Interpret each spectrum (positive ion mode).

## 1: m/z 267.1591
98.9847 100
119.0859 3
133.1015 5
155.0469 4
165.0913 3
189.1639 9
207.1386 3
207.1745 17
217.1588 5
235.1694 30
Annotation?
Ion C15H23O4+, likely [M+H]+ of C15H22O4; structure open. Some main peaks are unassigned, so the spectrum may be mixed. Observed at 612 s.

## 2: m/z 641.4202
107.0859 57 "C8H11+"
119.0858 58 "C9H11+"
121.1014 57 "C9H13+"
143.0856 46 "C11H11+"
145.1013 49 "C11H13+"
157.1012 62 "C12H13+"
159.1169 46 "C12H15+"
165.0911 62 "C10H13O2+"
171.1169 47 "C13H15+"
203.1431 68 "C14H19O+"
215.1431 51 "C15H19O+"
221.1546 81 "C14H21O2+"
549.3580 100 "C35H49O5+ (C7H8 lost)"
641.4211 82 "C42H57O5+ precursor"
What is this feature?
Composition C42H57O5+; not identified further. Observed at 612 s.
Possible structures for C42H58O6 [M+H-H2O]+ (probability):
Fucoxanthin, CC(=O)OC1CC(C)(C)C(=C=CC(C)=CC=CC(C)=CC=CC=C(C)C=CC=C(C)C(=O)CC23OC2(C)CC(O)CC3(C)C)C(C)(O)C1 (23%)
something else (77%)

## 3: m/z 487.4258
81.0705 24 "C6H9+"
93.0705 16 "C7H9+"
95.0860 37 "C7H11+"
107.0858 15 "C8H11+"
109.1015 22 "C8H13+"
114.0916 42 "C6H12NO+"
130.0866 15 "C6H12NO2+"
137.1326 30 "C10H17+"
147.1129 85 "C6H15N2O2+"
149.1326 14 "C11H17+"
197.1651 20 "C11H21N2O+"
215.1756 52 "C11H23N2O2+"
419.3636 100 "C26H47N2O2+ (C5H8 lost)"
487.4263 70 "C31H55N2O2+ precursor"
Identity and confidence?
Tentative composition C31H55N2O2+. Observed at 614 s.

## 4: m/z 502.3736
81.0705 12 "C6H9+"
93.0703 8 "C7H9+"
95.0860 11 "C7H11+"
104.1073 7
107.0858 9 "C8H11+"
109.1017 8 "C8H13+"
121.1015 10 "C9H13+"
133.1012 7
156.1022 13 "C8H14NO2+"
194.0454 8 "C9H8NO4+"
266.0292 7
280.0451 15
298.0563 8
502.3752 100 "C27H52NO7+ precursor"
Annotation?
Tentative composition C27H52NO7+. The call may need more than this one scan. Observed at 615 s.

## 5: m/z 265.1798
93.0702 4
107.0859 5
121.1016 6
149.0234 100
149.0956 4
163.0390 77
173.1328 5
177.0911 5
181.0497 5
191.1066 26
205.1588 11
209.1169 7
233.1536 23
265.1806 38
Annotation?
Composition C16H25O3+; not identified further. Some main peaks are unassigned, so the spectrum may be mixed. Observed at 617 s.

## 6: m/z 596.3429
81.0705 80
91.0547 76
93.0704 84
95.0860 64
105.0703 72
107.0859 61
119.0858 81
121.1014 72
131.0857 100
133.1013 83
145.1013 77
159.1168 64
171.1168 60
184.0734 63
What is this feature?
Candidate ion formulas, none certain: C31H50NO10+ (score 0.81, explains 100%). Assuming C31H50NO10+: assigned ions: 171.1168 C13H15+, 159.1168 C12H15+, 145.1013 C11H13+, 131.0857 C10H11+, 121.1014 C9H13+, 119.0858 C9H11+, 107.0859 C8H11+, 105.0703 C8H9+, 95.0860 C7H11+, 93.0704 C7H9+, 91.0547 C7H7+, 81.0705 C6H9+. Observed at 617 s.

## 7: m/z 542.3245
79.0551 16 "C6H7+"
81.0705 24 "C6H9+"
93.0705 20 "C7H9+"
95.0859 23 "C7H11+"
105.0702 19 "C8H9+"
107.0859 23 "C8H11+"
109.1017 16 "C8H13+"
116.0709 28 "C5H10NO2+"
119.0858 22 "C9H11+"
133.1010 17
149.0965 16 "C10H13O+"
171.1170 16 "C13H15+"
506.3477 100
542.3282 96 "C28H49NO7P+ precursor"
What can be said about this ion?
Tentative composition C28H49NO7P+. The call may need more than this one scan. Observed at 618 s.

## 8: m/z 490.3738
86.0970 2
104.1074 68 "C5H14NO+"
132.1020 13 "C6H14NO2+"
490.3732 100 "C26H52NO7+ precursor"
Best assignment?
[M+H]+ of C26H51NO7; probably LDGCC 16:0, CCCCCCCCCCCCCCCC(=O)OCC(O)COC(OCC[N+](C)(C)C)C(=O)[O-] or a near isomer. Observed at 619 s.
Possible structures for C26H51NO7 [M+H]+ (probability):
LDGCC 16:0, CCCCCCCCCCCCCCCC(=O)OCC(O)COC(OCC[N+](C)(C)C)C(=O)[O-] (84%)
something else (16%)

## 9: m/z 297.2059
81.0706 23 "C6H9+"
93.0705 20 "C7H9+"
95.0861 27 "C7H11+"
107.0858 23 "C8H11+"
109.1014 27 "C8H13+"
121.1016 30 "C9H13+"
149.0960 23 "C10H13O+"
159.1167 19 "C12H15+"
208.0884 18
222.1041 33
223.1698 41 "C14H23O2+ (C3H6O2 lost)"
237.1275 100
265.1228 31
279.2293 18
What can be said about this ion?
Tentative composition C17H29O4+. This scan alone may not settle the call. Observed at 619 s.

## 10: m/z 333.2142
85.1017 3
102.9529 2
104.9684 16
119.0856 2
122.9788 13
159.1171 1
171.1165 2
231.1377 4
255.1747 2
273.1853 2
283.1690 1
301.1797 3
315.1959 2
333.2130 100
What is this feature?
By mass alone: 119.0856 C9H11+, 85.1017 C6H13+. Observed at 620 s.

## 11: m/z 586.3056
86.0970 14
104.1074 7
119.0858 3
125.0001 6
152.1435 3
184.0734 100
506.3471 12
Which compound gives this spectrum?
By mass alone: 104.1074 C5H14NO+, 86.0970 C5H12N+. Observed at 620 s.

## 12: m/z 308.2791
85.1018 22 "C6H13+"
89.0603 100
107.0707 5 "C4H11O3+"
133.0861 28
151.0966 80 "C6H15O4+"
291.2530 23 "C16H35O4+ (NH3 lost)"
What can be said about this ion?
Tentatively 2-[2-(2-decoxyethoxy)ethoxy]ethanol, CCCCCCCCCCOCCOCCOCCO or a related isomer (C16H34O4, [M+NH4]+). Class: Organooxygen compounds. Observed at 622 s.
Possible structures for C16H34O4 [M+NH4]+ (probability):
2-[2-(2-decoxyethoxy)ethoxy]ethanol, CCCCCCCCCCOCCOCCOCCO (56%)
2-[2-[2-(8-methylnonoxy)ethoxy]ethoxy]ethanol, CC(C)CCCCCCCOCCOCCOCCO (11%)
something else (33%)

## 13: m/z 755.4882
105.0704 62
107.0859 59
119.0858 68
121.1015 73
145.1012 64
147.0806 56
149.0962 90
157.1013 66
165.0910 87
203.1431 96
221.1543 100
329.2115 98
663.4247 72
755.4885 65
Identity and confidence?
Candidate ion formulas, none certain: C48H67O7+ (score 0.64, explains 95%). If right, neutral C48H66O7, [M+H]+. Assuming C48H67O7+: main product ions: 329.2115 C21H29O3+, 221.1543 C14H21O2+, 203.1431 C14H19O+, 165.0910 C10H13O2+, 157.1013 C12H13+, 149.0962 C10H13O+, 147.0806 C10H11O+, 145.1012 C11H13+, 121.1015 C9H13+, 119.0858 C9H11+, 107.0859 C8H11+, 105.0704 C8H9+. Observed at 624 s.

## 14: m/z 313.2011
111.0444 4
165.0912 9 "C10H13O2+"
165.1276 3
207.1381 28 "C13H19O2+"
249.1486 100 "C15H21O3+ (C2H8O2 lost)"
281.1753 31 "C16H25O4+ (CH4O lost)"
Which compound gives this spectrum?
Ion C17H29O5+, likely [M+H]+ of C17H28O5; structure open. Observed at 624 s.

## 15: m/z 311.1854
81.0705 5 "C6H9+"
93.0703 4 "C7H9+"
95.0861 7 "C7H11+"
107.0858 5 "C8H11+"
109.1015 8 "C8H13+"
119.0860 4 "C9H11+"
121.1016 6 "C9H13+"
145.1015 4 "C11H13+"
251.1438 5
255.1227 16 "C13H19O5+ (C4H8 lost)"
279.1379 4
294.1783 11
295.1530 6
311.1863 100 "C17H27O5+ precursor"
What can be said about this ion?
Tentative composition C17H27O5+. Observed at 624 s.
Possible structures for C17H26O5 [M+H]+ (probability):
Botrydial, CC(=O)OC1CC(C)C(C=O)C2(O)C1C(C)(C)CC2(C)C=O (23%)
CC(=O)OC1CCC2(C)C3C(=O)OCC3C(O)CC2C1(C)C (6%)
COC(=O)C12CC(C(C)=O)C(C)(C)C1C(OC(C)=O)CC2C (5%)
something else (66%)

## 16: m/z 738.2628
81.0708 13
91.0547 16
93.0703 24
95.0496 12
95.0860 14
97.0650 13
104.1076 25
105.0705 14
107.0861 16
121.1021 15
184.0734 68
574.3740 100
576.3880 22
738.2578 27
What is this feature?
By mass alone: 121.1021 C9H13+, 107.0861 C8H11+, 105.0705 C8H9+, 104.1076 C5H14NO+, 97.0650 C6H9O+, 95.0860 C7H11+, 95.0496 C6H7O+, 93.0703 C7H9+, 91.0547 C7H7+. Often a marker: 104.1076 (choline), 91.0547 (benzyl or tropylium); isomers are possible. Observed at 625 s.

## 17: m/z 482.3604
86.0970 10 "C5H12N+"
104.1074 100 "C5H14NO+"
125.0001 6 "C2H6O4P+"
184.0734 13 "C5H15NO4P+"
482.3607 19 "C24H53NO6P+ precursor"
What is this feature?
Likely the lipid LPC O-16:0 (C24H52NO6P, [M+H]+). Observed at 625 s.

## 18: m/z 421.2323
81.0705 3 "C6H9+"
95.0860 4 "C7H11+"
105.0701 3 "C8H9+"
107.0860 4 "C8H11+"
109.1017 3 "C8H13+"
119.0856 3 "C9H11+"
121.1016 3 "C9H13+"
146.9819 30 "C2H5NaO4P+"
149.0963 3 "C10H13O+"
157.1017 3 "C12H13+"
203.0446 6 "C6H13NaO4P+"
221.0551 11 "C6H15NaO5P+"
321.1439 27 "C12H27NaO6P+"
421.2331 100 "C18H39NaO7P+ precursor"
Which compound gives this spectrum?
Likely Tri(butoxyethyl)phosphate, CCCCOCCOP(=O)(OCCOCCCC)OCCOCCCC (C18H39O7P, [M+Na]+). Class: Organic phosphoric acids and derivatives. Observed at 625 s.
Possible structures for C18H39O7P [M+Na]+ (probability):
Tri(butoxyethyl)phosphate, CCCCOCCOP(=O)(OCCOCCCC)OCCOCCCC (78%)
tris[2-(2-methylpropoxy)ethyl] phosphate, CC(C)COCCOP(=O)(OCCOCC(C)C)OCCOCC(C)C (7%)
something else (15%)

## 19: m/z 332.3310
81.0705 3 "C6H9+"
91.0548 43 "C7H7+"
95.0861 3 "C7H11+"
109.1016 5 "C8H13+"
119.0857 2 "C9H11+"
127.1119 14
135.1170 7 "C10H15+"
153.1273 3
169.1225 3
171.1002 3
240.2685 25 "C16H34N+ (C7H8 lost)"
279.2318 16
296.2582 6
332.3312 100 "C23H42N+ precursor"
Identity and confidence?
[M]+ of C23H42N; probably Benzyl-dimethyl-tetradecylammonium, CCCCCCCCCCCCCC[N+](C)(C)Cc1ccccc1 or a near isomer. Class: Benzene and substituted derivatives. Observed at 626 s.
Possible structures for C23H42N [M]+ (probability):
Benzyl-dimethyl-tetradecylammonium, CCCCCCCCCCCCCC[N+](C)(C)Cc1ccccc1 (32%)
something else (68%)

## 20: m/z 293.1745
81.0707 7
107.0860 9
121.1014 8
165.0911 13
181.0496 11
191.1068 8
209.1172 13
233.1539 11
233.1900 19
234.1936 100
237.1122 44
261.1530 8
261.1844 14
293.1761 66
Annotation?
Tentative composition C17H25O4+. Observed at 626 s.

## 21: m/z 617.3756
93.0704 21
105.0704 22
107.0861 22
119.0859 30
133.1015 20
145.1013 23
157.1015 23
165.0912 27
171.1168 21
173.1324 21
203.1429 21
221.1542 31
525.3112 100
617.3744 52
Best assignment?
By mass alone: 173.1324 C13H17+, 171.1168 C13H15+, 157.1015 C12H13+, 145.1013 C11H13+, 119.0859 C9H11+, 107.0861 C8H11+, 105.0704 C8H9+, 93.0704 C7H9+. Observed at 627 s.

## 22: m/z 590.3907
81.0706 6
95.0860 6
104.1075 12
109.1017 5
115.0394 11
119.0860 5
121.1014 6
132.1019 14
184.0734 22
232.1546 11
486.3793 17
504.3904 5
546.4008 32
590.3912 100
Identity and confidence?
By mass alone: 121.1014 C9H13+, 119.0860 C9H11+, 115.0394 C5H7O3+, 109.1017 C8H13+, 104.1075 C5H14NO+, 95.0860 C7H11+, 81.0706 C6H9+. Often a marker: 104.1075 (choline); isomers are possible. Observed at 628 s.

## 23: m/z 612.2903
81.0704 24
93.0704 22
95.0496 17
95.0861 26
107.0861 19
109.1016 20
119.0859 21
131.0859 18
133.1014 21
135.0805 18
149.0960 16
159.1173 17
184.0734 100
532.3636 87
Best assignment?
By mass alone: 159.1173 C12H15+, 131.0859 C10H11+, 119.0859 C9H11+, 109.1016 C8H13+, 107.0861 C8H11+, 95.0861 C7H11+, 95.0496 C6H7O+, 93.0704 C7H9+, 81.0704 C6H9+. Observed at 628 s.

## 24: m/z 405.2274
81.0706 15 "C6H9+"
91.0549 16 "C7H7+"
95.0860 17 "C7H11+"
105.0702 18 "C8H9+"
107.0861 14 "C8H11+"
109.1016 14 "C8H13+"
115.0757 70 "C6H11O2+"
119.0858 15 "C9H11+"
143.0703 100 "C7H11O3+"
187.1117 86 "C13H15O+"
203.1069 13 "C13H15O2+"
247.1326 15
313.1800 55 "C20H25O3+ (C3H8O3 lost)"
345.2062 40 "C21H29O4+ (C2H4O2 lost)"
Best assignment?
Ion C23H33O6+, likely [M+H]+ of C23H32O6; structure open. Observed at 629 s.

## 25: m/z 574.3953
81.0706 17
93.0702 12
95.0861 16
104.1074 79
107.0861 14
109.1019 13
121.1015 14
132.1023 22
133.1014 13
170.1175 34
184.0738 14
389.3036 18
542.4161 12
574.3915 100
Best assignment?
By mass alone: 132.1023 C6H14NO2+, 121.1015 C9H13+, 109.1019 C8H13+, 107.0861 C8H11+, 104.1074 C5H14NO+, 95.0861 C7H11+, 93.0702 C7H9+, 81.0706 C6H9+. Often a marker: 104.1074 (choline); isomers are possible. Observed at 630 s.

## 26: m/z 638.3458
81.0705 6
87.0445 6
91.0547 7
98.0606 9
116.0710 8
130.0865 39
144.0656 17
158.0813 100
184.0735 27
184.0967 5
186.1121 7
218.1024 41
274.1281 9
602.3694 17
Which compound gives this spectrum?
Neutral losses: HCl to 602.3694. By mass alone: 144.0656 C6H10NO3+, 130.0865 C6H12NO2+, 116.0710 C5H10NO2+, 98.0606 C5H8NO+, 91.0547 C7H7+, 87.0445 C4H7O2+, 81.0705 C6H9+. Observed at 631 s.

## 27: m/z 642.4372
86.0971 4 "C5H12N+"
93.0704 5 "C7H9+"
104.1074 100 "C5H14NO+"
105.0704 5 "C8H9+"
107.0861 6 "C8H11+"
109.0652 5 "C7H9O+"
119.0857 5 "C9H11+"
121.1015 5 "C9H13+"
132.1020 21 "C6H14NO2+"
133.1017 4
145.1014 4
149.0966 4
237.1124 4
642.4356 77 "C38H60NO7+ precursor"
What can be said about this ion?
Tentative composition C38H60NO7+. Observed at 632 s.
Possible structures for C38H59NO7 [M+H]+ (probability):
CCC=CCC=CCC=CCC=CCC=CCC=CCC=CCC=CCCC(=O)OCC(O)COC(OCC[N+](C)(C)C)C(=O)[O-] (in silico) (14%)
something else (86%)

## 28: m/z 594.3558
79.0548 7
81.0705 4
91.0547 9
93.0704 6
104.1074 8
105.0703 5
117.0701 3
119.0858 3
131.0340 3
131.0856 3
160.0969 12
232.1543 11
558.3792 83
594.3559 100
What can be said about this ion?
By mass alone: 105.0703 C8H9+, 104.1074 C5H14NO+, 93.0704 C7H9+, 91.0547 C7H7+, 79.0548 C6H7+. Observed at 633 s.

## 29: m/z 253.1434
81.0705 9 "C6H9+"
95.0863 10 "C7H11+"
115.0396 9 "C5H7O3+"
133.1013 19
137.0599 55 "C8H9O2+"
147.1167 10 "C11H15+"
153.0548 16 "C8H9O3+"
165.0547 37 "C9H9O3+ (C5H12O lost)"
169.1011 8 "C13H13+ (CH8O4 lost)"
175.1125 9 "C12H15O+ (C2H6O3 lost)"
193.1225 100 "C12H17O2+ (C2H4O2 lost)"
197.0808 18 "C10H13O4+ (C4H8 lost)"
209.1335 8
221.1172 86 "C13H17O3+ (CH4O lost)"
What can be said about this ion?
Ion C14H21O4+, likely [M+H]+ of C14H20O4; structure open. Observed at 634 s.

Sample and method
Source given for the study: environmental samples
Acquired on: Q Exactive
Preparation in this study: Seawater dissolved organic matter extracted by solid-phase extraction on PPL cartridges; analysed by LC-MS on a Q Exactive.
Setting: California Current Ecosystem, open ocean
Material: seawater dissolved organic matter
Extract: solid-phase extraction, PPL cartridge
Title: Student Cruise 2020 California Current Ecosystem
Tags: DOM, Ocean, CCE
